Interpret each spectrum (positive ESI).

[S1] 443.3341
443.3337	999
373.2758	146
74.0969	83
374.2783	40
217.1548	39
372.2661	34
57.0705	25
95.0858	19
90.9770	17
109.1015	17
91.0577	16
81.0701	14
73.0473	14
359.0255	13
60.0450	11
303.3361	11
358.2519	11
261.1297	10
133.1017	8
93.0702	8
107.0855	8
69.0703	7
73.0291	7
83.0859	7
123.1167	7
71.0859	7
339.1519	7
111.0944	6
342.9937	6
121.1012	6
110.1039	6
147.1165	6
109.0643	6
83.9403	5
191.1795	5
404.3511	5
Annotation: Tentative composition C23H48NaO6+. This scan alone may not settle the call. RT = 9.9 min

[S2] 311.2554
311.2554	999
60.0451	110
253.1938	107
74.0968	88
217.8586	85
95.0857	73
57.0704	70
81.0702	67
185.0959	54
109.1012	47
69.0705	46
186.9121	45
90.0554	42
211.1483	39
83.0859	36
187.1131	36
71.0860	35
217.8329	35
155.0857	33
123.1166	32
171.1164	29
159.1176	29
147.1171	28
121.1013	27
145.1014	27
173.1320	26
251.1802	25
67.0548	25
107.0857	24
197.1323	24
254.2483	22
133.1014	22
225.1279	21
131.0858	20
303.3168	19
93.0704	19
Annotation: Composition C17H36NaO3+; not identified further. This ion alone may not settle the call. RT = 9.9 min

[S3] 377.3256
89.0601	999
133.0859	317
195.1227	190	C8H19O5+
107.0707	69	C4H11O3+
57.0705	63	C4H9+
71.0861	49	C5H11+
151.0965	46	C6H15O4+
90.0634	46
177.1120	36
85.1016	27
74.0969	25
196.1256	25
134.0895	22
130.0863	15
69.0705	14
87.0444	14
81.0703	12
95.0859	11
Annotation: [M+H]+ of C21H44O5; a weak lead is 2-[2-[2-(2-tridecoxyethoxy)ethoxy]ethoxy]ethanol, CCCCCCCCCCCCCOCCOCCOCCOCCO or something close to it. Confidence 0.57. RT = 9.9 min.
Possible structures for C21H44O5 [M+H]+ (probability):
  2-[2-[2-(2-tridecoxyethoxy)ethoxy]ethoxy]ethanol, CCCCCCCCCCCCCOCCOCCOCCOCCO, p=0.57
  none of these, p=0.43

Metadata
Source given for the study: environmental samples
MS platform: Q Exactive HF
Preparation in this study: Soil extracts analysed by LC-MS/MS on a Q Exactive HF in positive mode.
Run details: setting: forest; method: positive mode LC-MS/MS, Q Exactive HF; material: forest soil
Project: Tuebingen Forest Soil Meta-Metabolome
Tags: Soil, Meta-Metabolome
Accession: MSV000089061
